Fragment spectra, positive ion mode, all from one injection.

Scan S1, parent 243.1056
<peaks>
91.0544 [88] = C7H7+ loss of C5H12O3S,
97.0650 [6] = C6H9O+ loss of C6H10O2S,
105.0701 [13] = C8H9+ loss of C4H10O3S,
117.0701 [11] = C9H9+ loss of C3H10O3S,
119.0857 [5] = C9H11+ loss of C3H8O3S,
128.0622 [13] = C10H8+•,
143.0858 [100] = C11H11+ loss of CH8O3S,
161.0964 [80] = C11H13O+ loss of CH6O2S,
225.0947 [18] = C12H17O2S+ loss of H2O,
243.1068 [14] = C12H19O3S+ precursor
</peaks>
Likely formula C12H18O3S ([M+H]+, ion C12H19O3S+). Likely class: Benzene and substituted derivatives. RT = 3.9 min

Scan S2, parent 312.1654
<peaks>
87.0442 [8] = C4H7O2+,
99.0442 [100] = C5H7O2+,
117.0548 [34] = C5H9O3+ loss of C7H17NO5,
120.0810 [6],
127.0392 [11] = C6H7O3+ loss of C6H19NO5,
234.1123 [6],
248.0556 [5],
280.1191 [6],
294.0977 [8],
294.1355 [6]
</peaks>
Likely formula C12H22O8 ([M+NH4]+, ion C12H26NO8+). RT = 3.9 min

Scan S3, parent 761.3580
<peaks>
116.0708 [11] = C5H10NO2+,
138.0551 [39] = C7H8NO2+,
142.0866 [62] = C7H12NO2+,
144.0658 [24] = C6H10NO3+,
168.0659 [14] = C8H10NO3+,
187.1081 [100] = C8H15N2O3+,
253.1190 [17] = C12H17N2O4+,
290.1707 [23] = C12H24N3O5+,
301.1386 [14] = C11H19N5O5+•,
330.1671 [35] = C14H24N3O6+
</peaks>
Tentative composition C32H53N6O15+. RT = 3.9 min

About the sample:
Source given for the study: environmental samples
MS platform: Q Exactive
Preparation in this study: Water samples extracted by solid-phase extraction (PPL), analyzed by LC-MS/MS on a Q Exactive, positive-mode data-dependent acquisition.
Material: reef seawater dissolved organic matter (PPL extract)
Setting: coral reef, Moorea
Extract: solid-phase extraction (PPL)
Dataset: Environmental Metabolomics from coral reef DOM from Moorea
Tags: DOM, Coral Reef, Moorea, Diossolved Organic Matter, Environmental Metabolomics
